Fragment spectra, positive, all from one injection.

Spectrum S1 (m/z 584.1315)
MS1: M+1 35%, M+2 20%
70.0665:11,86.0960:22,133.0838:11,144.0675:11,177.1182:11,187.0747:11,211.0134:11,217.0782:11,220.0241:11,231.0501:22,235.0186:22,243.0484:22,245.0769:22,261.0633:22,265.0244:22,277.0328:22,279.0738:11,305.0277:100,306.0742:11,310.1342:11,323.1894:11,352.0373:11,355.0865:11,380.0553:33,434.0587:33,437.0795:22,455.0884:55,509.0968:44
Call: Low-mass fragments fit 86.0960 C5H12N+, 70.0665 C4H8N+. Commonly read as 86.0960 (leucine or isoleucine immonium), though other structures fit. Candidate ion formulas, none certain: C28H27NO11P+, score 0.18. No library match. Elutes at 7.8 min.

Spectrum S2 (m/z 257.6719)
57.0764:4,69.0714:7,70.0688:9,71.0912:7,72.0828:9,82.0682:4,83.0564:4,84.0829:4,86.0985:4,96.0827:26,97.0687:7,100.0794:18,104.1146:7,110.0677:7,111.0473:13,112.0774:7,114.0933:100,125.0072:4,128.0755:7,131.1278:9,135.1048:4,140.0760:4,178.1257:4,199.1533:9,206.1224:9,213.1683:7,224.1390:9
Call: Formula: undetermined. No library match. Elutes at 7.8 min.

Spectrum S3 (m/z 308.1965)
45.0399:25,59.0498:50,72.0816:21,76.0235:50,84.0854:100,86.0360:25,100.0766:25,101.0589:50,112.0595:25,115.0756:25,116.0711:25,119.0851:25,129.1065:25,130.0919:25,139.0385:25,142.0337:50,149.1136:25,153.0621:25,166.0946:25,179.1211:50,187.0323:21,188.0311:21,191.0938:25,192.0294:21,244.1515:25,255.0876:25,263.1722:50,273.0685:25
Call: Low-mass fragments fit 116.0711 C5H10NO2+, 72.0816 C4H10N+, 59.0498 C3H7O+. Formula: undetermined. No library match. Elutes at 7.8 min.

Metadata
Sample origin: Haliotis discus hannai
Mass spectrometer: ABI Sciex 5600 TripleTOF
Method: positive ion mode, HILIC
Material: hepatopancreas
Acclimation: 30 °C for 62 days
Treatment: 31 °C acute heat for 3 hours
Run details: heat exposure: group H exposure to 31°C for 3hours; chromatography: HILIC; Acquity UPLC BEH Amide (100 x 2.1mm, 1.7µm)
Dataset: Metabolomics Adaptation of Juvenile Pacific Abalone Haliotis discus hannai to Heat Stress
